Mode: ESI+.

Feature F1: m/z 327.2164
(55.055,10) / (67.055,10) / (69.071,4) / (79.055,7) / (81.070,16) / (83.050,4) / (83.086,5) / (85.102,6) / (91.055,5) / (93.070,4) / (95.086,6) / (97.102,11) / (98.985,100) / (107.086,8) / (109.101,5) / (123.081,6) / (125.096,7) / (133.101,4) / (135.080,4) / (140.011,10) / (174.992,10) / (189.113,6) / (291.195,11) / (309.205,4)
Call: Likely formula C18H30O5 ([M+H]+, ion C18H31O5+). Some main peaks are unassigned, so the spectrum may be mixed. Energy setting: 27.5.

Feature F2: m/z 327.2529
(55.055,17) C4H7+ / (57.034,9) C3H5O+ / (57.071,14) C4H9+ / (67.055,67) C5H7+ / (69.071,28) C5H9+ / (79.055,21) C6H7+ / (81.071,81) C6H9+ / (83.086,15) C6H11+ / (91.055,28) C7H7+ / (93.070,21) C7H9+ / (95.086,67) C7H11+ / (98.985,100) / (105.070,17) C8H9+ / (107.086,13) C8H11+ / (109.101,33) C8H13+ / (119.086,17) C9H11+ / (121.102,12) C9H13+ / (123.117,12) C9H15+ / (133.101,14) C10H13+ / (135.118,17) C10H15+ / (137.133,9) C10H17+ / (140.011,11) / (147.118,13) C11H15+ / (161.133,13) C12H17+ / (174.993,12) / (217.194,26) / (235.205,27) C16H27O+ / (309.245,10)
Call: Composition C19H35O4+; not identified further. Estimated probability 0.99. Energy setting: 27.5.

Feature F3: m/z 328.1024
(69.034,9) C4H5O+ / (70.066,15) C4H8N+ / (91.055,11) C7H7+ / (98.985,12) / (121.065,9) C8H9O+ / (137.060,29) C8H9O2+ / (152.071,11) C8H10NO2+ / (154.086,11) C8H12NO2+ / (162.055,11) C9H8NO2+ / (164.071,18) C9H10NO2+ / (166.086,77) C9H12NO2+ / (176.071,11) C10H10NO2+ / (178.087,14) C10H12NO2+ / (180.066,8) C9H10NO3+ / (190.086,15) C11H12NO2+ / (194.081,15) C10H12NO3+ / (196.064,14) / (198.076,100) C9H12NO4+ / (202.086,11) C12H12NO2+ / (218.081,9) C12H12NO3+ / (222.076,9) C11H12NO4+ / (236.092,16) C12H14NO4+ / (248.091,8) / (264.086,10) / (282.098,9) C13H16NO6+ / (310.092,79) / (310.128,19) / (328.102,53) C14H18NO8+ precursor
Call: Tentative composition C14H18NO8+. Estimated probability 0.89. Energy setting: 27.5.

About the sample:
Species named by the depositors: Marchantia polymorpha
Acquired on: Q Exactive
Project: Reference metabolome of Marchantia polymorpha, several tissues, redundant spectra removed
